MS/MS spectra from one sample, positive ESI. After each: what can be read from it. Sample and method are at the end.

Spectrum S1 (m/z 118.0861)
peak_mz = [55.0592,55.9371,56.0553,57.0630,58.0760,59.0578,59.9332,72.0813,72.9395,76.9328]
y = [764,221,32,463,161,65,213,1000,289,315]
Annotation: The ion is C5H12NO2+. Much of the strong signal is not assigned to this ion. Retention time: 31.4 min.

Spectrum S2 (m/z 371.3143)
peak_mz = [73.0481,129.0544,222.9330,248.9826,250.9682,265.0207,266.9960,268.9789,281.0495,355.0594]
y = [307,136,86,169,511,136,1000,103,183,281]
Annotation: Likely siloxane background ion. (p = 0.95). Retention time: 31.4 min.

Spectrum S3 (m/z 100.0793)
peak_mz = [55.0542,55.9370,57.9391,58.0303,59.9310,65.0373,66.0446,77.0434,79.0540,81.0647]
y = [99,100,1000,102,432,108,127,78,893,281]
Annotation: Unassigned. Retention time: 31.4 min.

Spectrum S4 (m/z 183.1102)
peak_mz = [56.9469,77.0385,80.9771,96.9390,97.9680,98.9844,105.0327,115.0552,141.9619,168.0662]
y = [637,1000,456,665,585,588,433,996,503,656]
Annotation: Unknown. Retention time: 31.5 min.

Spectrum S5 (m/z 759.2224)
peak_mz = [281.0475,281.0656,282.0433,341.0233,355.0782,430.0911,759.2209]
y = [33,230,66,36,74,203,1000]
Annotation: Tentative formulas, best first: C38H40NaO15+, score 0.21. Retention time: 31.5 min.

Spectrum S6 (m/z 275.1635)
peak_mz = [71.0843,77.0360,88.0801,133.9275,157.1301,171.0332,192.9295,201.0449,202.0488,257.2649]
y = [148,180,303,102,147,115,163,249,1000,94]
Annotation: No confident match or formula. Retention time: 31.5 min.

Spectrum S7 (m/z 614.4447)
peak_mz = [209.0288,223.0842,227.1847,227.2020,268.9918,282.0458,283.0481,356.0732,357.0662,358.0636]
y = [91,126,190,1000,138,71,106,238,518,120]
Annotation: Tentatively CCCCCCCCCCCC(=O)OCCOCCOCCOCCOCCOCCOCCOCCOCCO or a related isomer (C30H60O11, [M+NH4]+). Retention time: 31.5 min.

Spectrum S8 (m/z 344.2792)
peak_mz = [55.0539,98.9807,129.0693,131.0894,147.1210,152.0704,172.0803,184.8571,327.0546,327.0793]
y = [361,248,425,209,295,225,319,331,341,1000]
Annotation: Small ions: 55.0539 C4H7+. Retention time: 31.5 min.

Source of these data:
Source given for the study: vinegar
Instrument: Agilent 5977B,  TripleTOF5600
Material: commercial vinegar
Data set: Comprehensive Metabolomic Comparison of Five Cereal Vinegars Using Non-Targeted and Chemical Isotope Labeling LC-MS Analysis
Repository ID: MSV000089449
